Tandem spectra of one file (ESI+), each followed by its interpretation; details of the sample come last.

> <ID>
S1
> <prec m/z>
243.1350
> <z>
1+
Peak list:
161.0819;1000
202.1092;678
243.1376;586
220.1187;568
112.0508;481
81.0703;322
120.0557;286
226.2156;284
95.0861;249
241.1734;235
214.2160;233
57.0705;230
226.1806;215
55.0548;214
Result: By mass alone: 120.0557 C6H6N3+, 95.0861 C7H11+, 81.0703 C6H9+. Formula: undetermined. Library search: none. RT = 305 s

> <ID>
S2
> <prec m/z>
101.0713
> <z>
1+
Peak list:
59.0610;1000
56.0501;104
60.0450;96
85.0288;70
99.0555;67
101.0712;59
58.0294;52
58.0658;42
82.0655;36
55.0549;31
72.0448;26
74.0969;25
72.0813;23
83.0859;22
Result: Ion C4H9N2O+, likely [M+H]+ of C4H8N2O; structure open. RT = 320 s.
Annotated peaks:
- 56.0501 = C3H6N+
- 58.0294 = C2H4NO+
- 58.0658 = C3H8N+
- 59.0610 = C2H7N2+
- 60.0450 = C2H6NO+
- 101.0712 = precursor

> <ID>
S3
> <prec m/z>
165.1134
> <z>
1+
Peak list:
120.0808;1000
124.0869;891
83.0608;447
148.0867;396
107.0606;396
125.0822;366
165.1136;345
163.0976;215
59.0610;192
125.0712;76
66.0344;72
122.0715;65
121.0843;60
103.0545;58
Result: Composition C8H13N4+; not identified further. RT = 334 s.
Annotated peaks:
- 59.0610 = C2H7N2+
- 66.0344 = C4H4N+
- 83.0608 = C4H7N2+
- 107.0606 = C6H7N2+
- 122.0715 = C6H8N3+
- 124.0869 = C6H10N3+
- 125.0822 = C5H9N4+
- 148.0867 = C8H10N3+
- 165.1136 = precursor

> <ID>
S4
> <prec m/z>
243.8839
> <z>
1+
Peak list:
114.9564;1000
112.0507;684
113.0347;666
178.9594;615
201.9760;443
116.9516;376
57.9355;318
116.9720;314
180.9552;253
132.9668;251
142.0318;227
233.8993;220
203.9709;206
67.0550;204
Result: Formula: undetermined. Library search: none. RT = 345 s

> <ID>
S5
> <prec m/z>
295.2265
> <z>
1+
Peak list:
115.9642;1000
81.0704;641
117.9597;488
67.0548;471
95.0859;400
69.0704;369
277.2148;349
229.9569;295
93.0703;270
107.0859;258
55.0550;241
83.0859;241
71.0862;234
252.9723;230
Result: Composition C18H31O3+; not identified further. RT = 342 s.
Annotated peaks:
- 55.0550 = C4H7+
- 67.0548 = C5H7+
- 69.0704 = C5H9+
- 71.0862 = C5H11+
- 81.0704 = C6H9+
- 83.0859 = C6H11+
- 93.0703 = C7H9+
- 95.0859 = C7H11+
- 107.0859 = C8H11+

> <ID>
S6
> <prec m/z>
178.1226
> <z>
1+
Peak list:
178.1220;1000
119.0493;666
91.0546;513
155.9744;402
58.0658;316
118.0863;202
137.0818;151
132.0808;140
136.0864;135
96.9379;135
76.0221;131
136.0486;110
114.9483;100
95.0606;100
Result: Ion C11H16NO+, likely [M+H]+ of C11H15NO; structure open. RT = 336 s

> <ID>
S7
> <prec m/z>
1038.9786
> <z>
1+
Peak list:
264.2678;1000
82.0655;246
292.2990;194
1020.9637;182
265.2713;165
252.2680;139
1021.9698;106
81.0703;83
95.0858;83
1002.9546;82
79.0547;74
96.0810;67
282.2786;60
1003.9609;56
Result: By mass alone: 96.0810 C6H10N+, 95.0858 C7H11+, 82.0655 C5H8N+, 81.0703 C6H9+, 79.0547 C6H7+. Formula: undetermined. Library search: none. RT = 327 s

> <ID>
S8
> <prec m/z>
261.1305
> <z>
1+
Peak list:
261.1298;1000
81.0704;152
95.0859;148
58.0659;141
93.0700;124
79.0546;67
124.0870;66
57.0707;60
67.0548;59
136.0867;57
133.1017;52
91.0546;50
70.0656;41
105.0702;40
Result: By mass alone: 133.1017 C10H13+, 124.0870 C6H10N3+, 105.0702 C8H9+, 95.0859 C7H11+, 93.0700 C7H9+, 91.0546 C7H7+, 81.0704 C6H9+, 79.0546 C6H7+, 67.0548 C5H7+. Commonly read as 91.0546 (benzyl or tropylium), though other structures fit. Formula: undetermined. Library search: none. RT = 328 s

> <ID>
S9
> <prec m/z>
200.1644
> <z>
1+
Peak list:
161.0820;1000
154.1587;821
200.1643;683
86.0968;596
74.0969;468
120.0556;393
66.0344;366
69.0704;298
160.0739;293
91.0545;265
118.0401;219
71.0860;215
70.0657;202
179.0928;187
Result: Ion C11H22NO2+, likely [M+H]+ of C11H21NO2; structure open. RT = 326 s.
Annotated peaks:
- 66.0344 = C4H4N+
- 69.0704 = C5H9+
- 70.0657 = C4H8N+
- 71.0860 = C5H11+
- 74.0969 = C4H12N+
- 86.0968 = C5H12N+
- 91.0545 = C7H7+
- 154.1587 = C10H20N+
- 200.1643 = precursor

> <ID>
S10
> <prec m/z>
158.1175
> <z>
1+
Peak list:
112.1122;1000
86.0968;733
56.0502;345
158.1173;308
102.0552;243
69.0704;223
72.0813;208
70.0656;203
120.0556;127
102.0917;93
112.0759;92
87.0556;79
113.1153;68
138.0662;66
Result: Ion C8H16NO2+, likely [M+H]+ of C8H15NO2; structure open. RT = 325 s.
Annotated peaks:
- 56.0502 = C3H6N+
- 69.0704 = C5H9+
- 70.0656 = C4H8N+
- 72.0813 = C4H10N+
- 86.0968 = C5H12N+
- 102.0552 = C4H8NO2+
- 102.0917 = C5H12NO+
- 112.0759 = C6H10NO+
- 112.1122 = C7H14N+
- 158.1173 = precursor
Chance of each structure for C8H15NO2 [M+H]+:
- 2-(ethenylamino)-4-methylpentanoic acid, C=CNC(CC(C)C)C(=O)O: 0.13
- 2-methyl-4-(2-methylpropyl)-1,3-oxazolidin-5-one, CC(C)CC1NC(C)OC1=O: 0.04
- something else: 0.83

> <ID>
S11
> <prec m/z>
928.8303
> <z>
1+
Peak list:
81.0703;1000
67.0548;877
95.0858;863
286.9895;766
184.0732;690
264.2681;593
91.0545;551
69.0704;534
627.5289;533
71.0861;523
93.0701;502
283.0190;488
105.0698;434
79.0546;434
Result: By mass alone: 105.0698 C8H9+, 95.0858 C7H11+, 93.0701 C7H9+, 91.0545 C7H7+, 81.0703 C6H9+, 79.0546 C6H7+, 71.0861 C5H11+, 69.0704 C5H9+, 67.0548 C5H7+. Commonly read as 91.0545 (benzyl or tropylium), though other structures fit. Formula: undetermined. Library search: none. RT = 332 s

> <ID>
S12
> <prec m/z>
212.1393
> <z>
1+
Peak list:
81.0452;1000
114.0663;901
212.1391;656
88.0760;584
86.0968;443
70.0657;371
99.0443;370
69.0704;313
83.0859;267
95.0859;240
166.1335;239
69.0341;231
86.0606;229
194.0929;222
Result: Ion C10H18N3O2+, likely [M+H]+ of C10H17N3O2; structure open. RT = 307 s.
Annotated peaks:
- 69.0341 = C4H5O+
- 69.0704 = C5H9+
- 70.0657 = C4H8N+
- 81.0452 = C4H5N2+
- 83.0859 = C6H11+
- 86.0606 = C4H8NO+
- 86.0968 = C5H12N+
- 88.0760 = C4H10NO+
- 95.0859 = C7H11+
- 99.0443 = C5H7O2+
- 114.0663 = C4H8N3O+
- 166.1335 = C9H16N3+
- 212.1391 = precursor
Chance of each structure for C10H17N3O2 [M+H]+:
- CCC(C)C(NCc1cnc[nH]1)C(=O)O (in silico): 0.15
- something else: 0.85

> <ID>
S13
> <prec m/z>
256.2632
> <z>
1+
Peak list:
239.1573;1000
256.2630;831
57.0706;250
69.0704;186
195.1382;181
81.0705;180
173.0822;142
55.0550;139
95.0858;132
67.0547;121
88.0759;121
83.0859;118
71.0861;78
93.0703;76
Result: Composition C16H34NO+; not identified further. RT = 305 s

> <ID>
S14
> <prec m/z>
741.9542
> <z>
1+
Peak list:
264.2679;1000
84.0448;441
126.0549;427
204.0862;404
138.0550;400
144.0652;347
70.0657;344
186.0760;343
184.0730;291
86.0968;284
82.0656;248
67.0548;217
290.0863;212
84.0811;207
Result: By mass alone: 138.0550 C7H8NO2+, 126.0549 C6H8NO2+, 86.0968 C5H12N+, 84.0811 C5H10N+, 84.0448 C4H6NO+, 82.0656 C5H8N+, 70.0657 C4H8N+, 67.0548 C5H7+. Commonly read as 84.0811 (lysine or pipecolate immonium), 84.0448 (glutamate or glutamine fragment), 70.0657 (proline immonium), though other structures fit. Formula: undetermined. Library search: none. RT = 346 s

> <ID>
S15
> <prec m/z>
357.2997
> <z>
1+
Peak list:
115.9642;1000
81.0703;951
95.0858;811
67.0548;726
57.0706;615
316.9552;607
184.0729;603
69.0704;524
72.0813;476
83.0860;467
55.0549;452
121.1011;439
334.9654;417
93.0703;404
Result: By mass alone: 121.1011 C9H13+, 95.0858 C7H11+, 93.0703 C7H9+, 83.0860 C6H11+, 81.0703 C6H9+, 72.0813 C4H10N+, 69.0704 C5H9+, 67.0548 C5H7+. Formula: undetermined. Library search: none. RT = 344 s

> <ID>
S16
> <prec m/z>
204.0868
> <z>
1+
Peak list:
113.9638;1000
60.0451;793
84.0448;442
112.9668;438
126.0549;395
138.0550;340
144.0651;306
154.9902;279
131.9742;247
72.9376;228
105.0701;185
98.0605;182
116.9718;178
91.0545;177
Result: Composition C8H14NO5+; not identified further. This scan alone may not settle the call. RT = 342 s.
Annotated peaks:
- 60.0451 = C2H6NO+
- 84.0448 = C4H6NO+
- 91.0545 = C7H7+
- 98.0605 = C5H8NO+
- 126.0549 = C6H8NO2+
- 138.0550 = C7H8NO2+
- 144.0651 = C6H10NO3+
Chance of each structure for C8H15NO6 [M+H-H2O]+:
- N-Acetyl-glucopyranosylamine, CC(=O)NC1OC(CO)C(O)C(O)C1O: 0.09
- N-acetylglucosamine, CC(=O)NC1C(O)OC(CO)C(O)C1O: 0.03
- something else: 0.88

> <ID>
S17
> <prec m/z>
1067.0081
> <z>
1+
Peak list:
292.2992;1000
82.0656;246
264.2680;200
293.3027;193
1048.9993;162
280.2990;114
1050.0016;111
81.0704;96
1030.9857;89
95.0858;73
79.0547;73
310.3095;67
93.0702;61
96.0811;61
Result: Composition C70H132NO5+; not identified further. RT = 315 s

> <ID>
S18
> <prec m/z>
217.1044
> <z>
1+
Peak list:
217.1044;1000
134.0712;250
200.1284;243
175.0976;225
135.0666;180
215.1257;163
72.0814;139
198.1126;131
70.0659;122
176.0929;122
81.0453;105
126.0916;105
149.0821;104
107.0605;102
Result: By mass alone: 149.0821 C7H9N4+, 135.0666 C6H7N4+, 134.0712 C7H8N3+, 126.0916 C7H12NO+, 107.0605 C6H7N2+. Formula: undetermined. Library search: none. RT = 315 s

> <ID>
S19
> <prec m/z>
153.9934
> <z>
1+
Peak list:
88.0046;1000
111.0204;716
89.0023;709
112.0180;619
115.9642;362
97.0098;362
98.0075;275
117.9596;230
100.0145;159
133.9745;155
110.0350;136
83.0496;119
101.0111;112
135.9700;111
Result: Formula: undetermined. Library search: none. RT = 341 s

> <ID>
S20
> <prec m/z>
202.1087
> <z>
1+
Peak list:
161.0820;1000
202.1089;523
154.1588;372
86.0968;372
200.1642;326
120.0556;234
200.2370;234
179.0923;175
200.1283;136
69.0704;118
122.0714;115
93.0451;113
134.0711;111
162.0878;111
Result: Tentative composition C10H12N5+. This scan alone may not settle the call. RT = 322 s

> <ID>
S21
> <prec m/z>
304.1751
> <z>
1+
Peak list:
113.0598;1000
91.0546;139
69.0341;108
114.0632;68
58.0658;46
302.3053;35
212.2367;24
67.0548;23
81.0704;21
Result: [M+NH4]+ of C14H22O6, probably C=C(C)C(=O)OCCOCCOCCOC(=O)C(=C)C. RT = 307 s.
Annotated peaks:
- 69.0341 = C4H5O+ from *C(=O)C(=C)C
- 91.0546 = C7H7+
- 113.0598 = C6H9O2+ from *CCOC(=O)C(=C)C
Chance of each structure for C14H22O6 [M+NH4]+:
- C=C(C)C(=O)OCCOCCOCCOC(=O)C(=C)C: 0.75
- something else: 0.25

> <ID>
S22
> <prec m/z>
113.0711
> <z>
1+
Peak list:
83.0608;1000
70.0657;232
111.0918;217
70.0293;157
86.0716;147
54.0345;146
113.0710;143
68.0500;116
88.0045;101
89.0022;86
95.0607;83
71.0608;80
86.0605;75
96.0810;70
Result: Ion C5H9N2O+, likely [M+H]+ of C5H8N2O; structure open. RT = 319 s.
Annotated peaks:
- 54.0345 = C3H4N+
- 68.0500 = C4H6N+
- 70.0293 = C3H4NO+
- 70.0657 = C4H8N+
- 71.0608 = C3H7N2+
- 83.0608 = C4H7N2+
- 86.0605 = C4H8NO+
- 95.0607 = C5H7N2+
- 113.0710 = precursor
Chance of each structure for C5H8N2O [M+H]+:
- 2H-pyrimidin-1-ylmethanol, OCN1C=CC=NC1: 0.05
- 3-(2-oxoethylamino)propanenitrile, N#CCCNCC=O: 0.05
- something else: 0.90

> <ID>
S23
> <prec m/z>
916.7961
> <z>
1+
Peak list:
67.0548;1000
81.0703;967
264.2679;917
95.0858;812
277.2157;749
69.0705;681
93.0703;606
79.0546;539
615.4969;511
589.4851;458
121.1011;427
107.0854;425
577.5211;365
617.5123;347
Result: Tentative composition C57H106NO7+. RT = 318 s.
Annotated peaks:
- 67.0548 = C5H7+
- 69.0705 = C5H9+
- 79.0546 = C6H7+
- 81.0703 = C6H9+
- 93.0703 = C7H9+
- 95.0858 = C7H11+
- 107.0854 = C8H11+
- 121.1011 = C9H13+
- 577.5211 = C37H69O4+
- 589.4851 = C37H65O5+

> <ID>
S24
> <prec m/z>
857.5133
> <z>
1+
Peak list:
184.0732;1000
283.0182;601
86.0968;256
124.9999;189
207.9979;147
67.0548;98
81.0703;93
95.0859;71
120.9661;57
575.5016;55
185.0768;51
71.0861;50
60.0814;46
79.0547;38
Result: By mass alone: 95.0859 C7H11+, 86.0968 C5H12N+, 81.0703 C6H9+, 71.0861 C5H11+, 67.0548 C5H7+. Formula: undetermined. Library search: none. RT = 334 s

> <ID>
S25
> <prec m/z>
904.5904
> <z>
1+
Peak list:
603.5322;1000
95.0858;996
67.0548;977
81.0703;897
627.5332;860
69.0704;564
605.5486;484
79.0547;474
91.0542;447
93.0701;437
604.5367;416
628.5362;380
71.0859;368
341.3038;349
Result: Tentative composition C47H87NO13P+. RT = 302 s.
Annotated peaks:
- 67.0548 = C5H7+
- 69.0704 = C5H9+
- 71.0859 = C5H11+
- 79.0547 = C6H7+
- 81.0703 = C6H9+
- 91.0542 = C7H7+
- 93.0701 = C7H9+
- 95.0858 = C7H11+

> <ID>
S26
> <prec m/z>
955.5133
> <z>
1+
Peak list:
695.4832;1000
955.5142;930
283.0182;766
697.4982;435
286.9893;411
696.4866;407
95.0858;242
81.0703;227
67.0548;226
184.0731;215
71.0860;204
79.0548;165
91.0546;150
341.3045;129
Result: By mass alone: 95.0858 C7H11+, 91.0546 C7H7+, 81.0703 C6H9+, 79.0548 C6H7+, 71.0860 C5H11+, 67.0548 C5H7+. Commonly read as 91.0546 (benzyl or tropylium), though other structures fit. Formula: undetermined. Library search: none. RT = 333 s

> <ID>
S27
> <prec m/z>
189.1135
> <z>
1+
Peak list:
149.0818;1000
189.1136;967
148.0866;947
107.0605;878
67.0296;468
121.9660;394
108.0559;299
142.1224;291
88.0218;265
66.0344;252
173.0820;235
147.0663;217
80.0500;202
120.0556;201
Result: Tentative composition C10H13N4+. This scan alone may not settle the call. RT = 318 s.
Annotated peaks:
- 66.0344 = C4H4N+
- 67.0296 = C3H3N2+
- 80.0500 = C5H6N+
- 107.0605 = C6H7N2+
- 108.0559 = C5H6N3+
- 120.0556 = C6H6N3+
- 147.0663 = C7H7N4+
- 148.0866 = C8H10N3+
- 149.0818 = C7H9N4+
- 173.0820 = C9H9N4+
- 189.1136 = precursor

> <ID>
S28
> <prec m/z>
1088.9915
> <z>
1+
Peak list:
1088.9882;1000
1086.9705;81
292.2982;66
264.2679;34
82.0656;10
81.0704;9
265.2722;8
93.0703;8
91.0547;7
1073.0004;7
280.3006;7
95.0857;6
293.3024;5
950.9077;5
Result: Composition C70H131NNaO5+; not identified further. This ion alone may not settle the call. RT = 316 s

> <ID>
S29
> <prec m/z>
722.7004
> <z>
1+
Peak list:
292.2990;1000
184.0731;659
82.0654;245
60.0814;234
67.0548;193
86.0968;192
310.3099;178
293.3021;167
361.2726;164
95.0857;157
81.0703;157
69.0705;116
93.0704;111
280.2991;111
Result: By mass alone: 95.0857 C7H11+, 93.0704 C7H9+, 86.0968 C5H12N+, 82.0654 C5H8N+, 81.0703 C6H9+, 69.0705 C5H9+, 67.0548 C5H7+. Formula: undetermined. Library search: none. RT = 319 s

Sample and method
Mass spectrometer: Q Exactive Plus
Study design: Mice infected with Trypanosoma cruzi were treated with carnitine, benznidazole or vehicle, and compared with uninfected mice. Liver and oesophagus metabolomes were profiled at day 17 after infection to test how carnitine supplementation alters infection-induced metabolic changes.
Run type: pooled QC
Method: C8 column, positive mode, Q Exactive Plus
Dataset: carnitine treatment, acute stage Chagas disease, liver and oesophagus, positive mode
